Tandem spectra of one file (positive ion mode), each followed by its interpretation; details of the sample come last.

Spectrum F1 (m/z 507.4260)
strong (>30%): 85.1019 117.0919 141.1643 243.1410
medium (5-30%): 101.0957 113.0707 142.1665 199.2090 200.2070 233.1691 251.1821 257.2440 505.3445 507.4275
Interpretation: Best ion formula, uncertain: C28H59O7+. This scan alone may not settle the call. It comes off at 7.7 min.

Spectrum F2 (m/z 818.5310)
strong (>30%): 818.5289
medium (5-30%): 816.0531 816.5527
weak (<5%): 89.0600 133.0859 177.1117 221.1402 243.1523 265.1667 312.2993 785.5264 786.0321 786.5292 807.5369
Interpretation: Best ion formula, uncertain: C46H77NO9P+. This scan alone may not settle the call. It comes off at 7.9 min.

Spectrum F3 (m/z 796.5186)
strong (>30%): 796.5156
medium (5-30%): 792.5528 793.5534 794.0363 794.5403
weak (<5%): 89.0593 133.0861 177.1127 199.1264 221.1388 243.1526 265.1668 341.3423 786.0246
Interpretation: Small ions: 133.0861 C6H13O3+, 89.0593 C4H9O2+. Possible markers: 133.0861 (polyethylene glycol unit), 89.0593 (polyethylene glycol unit). No formula scored well. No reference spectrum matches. It comes off at 7.9 min.

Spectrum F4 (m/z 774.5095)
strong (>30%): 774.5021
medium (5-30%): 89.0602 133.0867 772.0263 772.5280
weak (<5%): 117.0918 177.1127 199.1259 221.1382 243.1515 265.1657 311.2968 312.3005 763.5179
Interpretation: Small ions: 89.0602 C4H9O2+. Possible markers: 89.0602 (polyethylene glycol unit). No formula scored well. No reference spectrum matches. It comes off at 7.9 min.

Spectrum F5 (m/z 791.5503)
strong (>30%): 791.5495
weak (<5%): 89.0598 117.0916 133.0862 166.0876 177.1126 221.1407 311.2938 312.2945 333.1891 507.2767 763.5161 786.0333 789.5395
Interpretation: Best ion formula, uncertain: C40H80NaO13+. Confidence 0.58. It comes off at 7.9 min.
Peaks: 89.0598 C4H9O2+; 117.0916 C6H13O2+; 133.0862 C6H13O3+; 177.1126 C8H17O4+; 311.2938 C20H39O2+; 507.2767 C22H44NaO11+; 763.5161 C38H76NaO13+ (C2H4 lost); 791.5495 C40H80NaO13+ (precursor)

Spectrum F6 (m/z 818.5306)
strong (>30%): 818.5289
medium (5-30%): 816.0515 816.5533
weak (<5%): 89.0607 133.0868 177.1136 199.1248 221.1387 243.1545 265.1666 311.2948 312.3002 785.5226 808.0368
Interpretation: Best ion formula, uncertain: C46H77NO9P+. This scan alone may not settle the call. It comes off at 7.8 min.

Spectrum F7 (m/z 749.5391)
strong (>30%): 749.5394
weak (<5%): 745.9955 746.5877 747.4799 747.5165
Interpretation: Best ion formula, uncertain: C38H78NaO12+. Another ion of the same compound would help confirm this. It comes off at 7.7 min.

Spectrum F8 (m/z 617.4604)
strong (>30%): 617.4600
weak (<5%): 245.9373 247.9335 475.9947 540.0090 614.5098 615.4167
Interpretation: Best ion formula, uncertain: C32H66NaO9+. Another ion of the same compound would help confirm this. It comes off at 7.7 min.

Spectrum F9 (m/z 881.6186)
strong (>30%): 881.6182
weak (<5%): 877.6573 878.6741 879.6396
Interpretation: Best ion formula, uncertain: C44H90NaO15+. Another ion of the same compound would help confirm this. It comes off at 7.6 min.

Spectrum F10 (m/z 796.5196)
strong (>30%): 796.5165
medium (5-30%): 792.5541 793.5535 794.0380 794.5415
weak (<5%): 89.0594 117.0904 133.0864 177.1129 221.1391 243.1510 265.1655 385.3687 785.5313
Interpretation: Small ions: 133.0864 C6H13O3+, 89.0594 C4H9O2+. Possible markers: 133.0864 (polyethylene glycol unit), 89.0594 (polyethylene glycol unit). No formula scored well. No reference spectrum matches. It comes off at 7.8 min.

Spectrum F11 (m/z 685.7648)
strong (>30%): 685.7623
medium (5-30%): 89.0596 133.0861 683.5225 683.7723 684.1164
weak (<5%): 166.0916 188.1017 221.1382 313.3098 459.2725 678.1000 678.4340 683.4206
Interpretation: Small ions: 133.0861 C6H13O3+, 89.0596 C4H9O2+. Possible markers: 133.0861 (polyethylene glycol unit), 89.0596 (polyethylene glycol unit). No formula scored well. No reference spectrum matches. It comes off at 7.7 min.

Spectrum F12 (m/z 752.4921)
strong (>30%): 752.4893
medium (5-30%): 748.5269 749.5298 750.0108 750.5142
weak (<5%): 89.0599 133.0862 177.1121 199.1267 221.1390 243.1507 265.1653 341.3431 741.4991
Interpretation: Small ions: 133.0862 C6H13O3+, 89.0599 C4H9O2+. Possible markers: 133.0862 (polyethylene glycol unit), 89.0599 (polyethylene glycol unit). No formula scored well. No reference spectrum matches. It comes off at 7.9 min.

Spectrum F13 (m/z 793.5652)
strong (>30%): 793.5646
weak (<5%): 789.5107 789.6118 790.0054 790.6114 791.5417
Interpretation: Best ion formula, uncertain: C40H82NaO13+. Another ion of the same compound would help confirm this. It comes off at 7.6 min.

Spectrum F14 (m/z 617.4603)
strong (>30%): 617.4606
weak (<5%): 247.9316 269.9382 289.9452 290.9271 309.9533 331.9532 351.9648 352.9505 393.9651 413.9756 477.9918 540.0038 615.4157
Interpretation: Best ion formula, uncertain: C32H66NaO9+. Another ion of the same compound would help confirm this. It comes off at 7.7 min.

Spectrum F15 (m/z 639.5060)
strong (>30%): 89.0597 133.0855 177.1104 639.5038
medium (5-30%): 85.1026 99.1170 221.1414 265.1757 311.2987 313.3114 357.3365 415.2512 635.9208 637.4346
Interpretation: Best ion formula, uncertain: C34H71O10+. This scan alone may not settle the call. It comes off at 7.7 min.

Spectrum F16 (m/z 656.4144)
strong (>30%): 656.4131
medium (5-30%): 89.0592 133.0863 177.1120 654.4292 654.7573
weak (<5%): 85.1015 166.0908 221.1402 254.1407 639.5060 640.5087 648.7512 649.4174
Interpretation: Small ions: 133.0863 C6H13O3+, 89.0592 C4H9O2+, 85.1015 C6H13+. Possible markers: 133.0863 (polyethylene glycol unit), 89.0592 (polyethylene glycol unit). No formula scored well. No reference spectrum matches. It comes off at 7.7 min.

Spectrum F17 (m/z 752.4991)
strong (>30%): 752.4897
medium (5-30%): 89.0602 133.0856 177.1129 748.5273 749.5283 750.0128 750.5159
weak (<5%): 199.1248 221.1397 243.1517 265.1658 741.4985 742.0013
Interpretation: Small ions: 133.0856 C6H13O3+, 89.0602 C4H9O2+. Possible markers: 133.0856 (polyethylene glycol unit), 89.0602 (polyethylene glycol unit). No formula scored well. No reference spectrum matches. It comes off at 7.9 min.

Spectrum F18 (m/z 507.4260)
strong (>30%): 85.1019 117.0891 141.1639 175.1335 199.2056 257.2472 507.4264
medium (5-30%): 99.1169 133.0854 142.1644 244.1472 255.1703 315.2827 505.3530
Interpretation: Ion C28H59O7+, likely [M+H]+ of C28H58O7; structure open. This scan alone may not settle the call. Confidence 0.77. It comes off at 7.6 min.
Structure candidates for C28H58O7 [M+H]+, most likely first: CCCCCCCCCCOCC(C)OCC(C)OCC(C)OCC(C)OCC(C)OCC(C)O (in silico), p=0.10; none of these, p=0.90
Peaks: 85.1019 C6H13+; 99.1169 C7H15+; 141.1639 C10H21+; 175.1335 C9H19O3+; 199.2056 C13H27O+; 257.2472 C16H33O2+; 507.4264 C28H59O7+ (precursor)

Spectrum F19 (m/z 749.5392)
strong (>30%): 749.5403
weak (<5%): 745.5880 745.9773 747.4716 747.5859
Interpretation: Best ion formula, uncertain: C38H78NaO12+. Another ion of the same compound would help confirm this. It comes off at 7.6 min.

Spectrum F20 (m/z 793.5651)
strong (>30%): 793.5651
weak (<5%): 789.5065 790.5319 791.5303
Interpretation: Best ion formula, uncertain: C40H82NaO13+. Another ion of the same compound would help confirm this. It comes off at 7.6 min.

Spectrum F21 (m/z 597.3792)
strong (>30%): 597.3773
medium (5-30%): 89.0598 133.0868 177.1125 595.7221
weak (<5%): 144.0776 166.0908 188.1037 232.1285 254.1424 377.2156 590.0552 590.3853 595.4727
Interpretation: Small ions: 89.0598 C4H9O2+. Possible markers: 89.0598 (polyethylene glycol unit). No formula scored well. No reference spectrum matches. It comes off at 7.8 min.

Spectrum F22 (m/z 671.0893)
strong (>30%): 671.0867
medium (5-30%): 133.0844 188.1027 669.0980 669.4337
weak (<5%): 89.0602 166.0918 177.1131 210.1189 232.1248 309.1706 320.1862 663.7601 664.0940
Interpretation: Small ions: 89.0602 C4H9O2+. Possible markers: 89.0602 (polyethylene glycol unit). No formula scored well. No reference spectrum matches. It comes off at 7.7 min.

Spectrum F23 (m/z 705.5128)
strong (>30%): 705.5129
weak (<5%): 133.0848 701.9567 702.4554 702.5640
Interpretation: Best ion formula, uncertain: C36H74NaO11+. Another ion of the same compound would help confirm this. It comes off at 7.7 min.

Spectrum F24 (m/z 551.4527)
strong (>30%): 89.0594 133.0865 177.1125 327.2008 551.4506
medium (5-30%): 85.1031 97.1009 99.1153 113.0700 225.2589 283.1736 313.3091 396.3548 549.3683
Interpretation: Ion C30H63O8+, likely [M+H]+ of C30H62O8; structure open. This scan alone may not settle the call. Confidence 0.87. It comes off at 7.7 min.
Structure candidates for C30H62O8 [M+H]+, most likely first: CCCCCCCCCCCCCCCCOCCOCCOCCOCCOCCOCCOCCO, p=0.28; none of these, p=0.72
Peaks: 97.1009 C7H13+; 283.1736 C12H27O7+; 313.3091 C20H41O2+; 327.2008 C14H31O8+; 551.4506 C30H63O8+ (precursor)

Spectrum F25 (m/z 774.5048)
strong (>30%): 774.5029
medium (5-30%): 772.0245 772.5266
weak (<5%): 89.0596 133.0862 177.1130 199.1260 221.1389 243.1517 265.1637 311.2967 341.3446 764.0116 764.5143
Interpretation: Small ions: 133.0862 C6H13O3+, 89.0596 C4H9O2+. Possible markers: 133.0862 (polyethylene glycol unit), 89.0596 (polyethylene glycol unit). No formula scored well. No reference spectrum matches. It comes off at 7.9 min.

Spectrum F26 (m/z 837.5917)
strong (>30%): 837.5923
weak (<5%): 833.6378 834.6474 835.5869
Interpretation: Best ion formula, uncertain: C42H86NaO14+. Another ion of the same compound would help confirm this. It comes off at 7.6 min.

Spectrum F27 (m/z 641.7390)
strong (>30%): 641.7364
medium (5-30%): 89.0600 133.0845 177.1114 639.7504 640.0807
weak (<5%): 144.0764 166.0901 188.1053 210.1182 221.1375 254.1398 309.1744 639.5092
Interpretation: Small ions: 144.0764 C5H10N3O2+, 89.0600 C4H9O2+. Possible markers: 89.0600 (polyethylene glycol unit). No formula scored well. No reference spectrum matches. It comes off at 7.7 min.

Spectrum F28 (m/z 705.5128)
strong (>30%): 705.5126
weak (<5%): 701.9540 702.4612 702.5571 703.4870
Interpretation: Best ion formula, uncertain: C36H74NaO11+. Another ion of the same compound would help confirm this. It comes off at 7.7 min.

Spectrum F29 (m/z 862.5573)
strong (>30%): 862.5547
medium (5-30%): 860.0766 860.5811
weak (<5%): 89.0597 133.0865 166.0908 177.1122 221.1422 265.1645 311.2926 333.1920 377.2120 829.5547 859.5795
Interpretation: Small ions: 89.0597 C4H9O2+. Possible markers: 89.0597 (polyethylene glycol unit). No formula scored well. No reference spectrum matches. It comes off at 7.8 min.
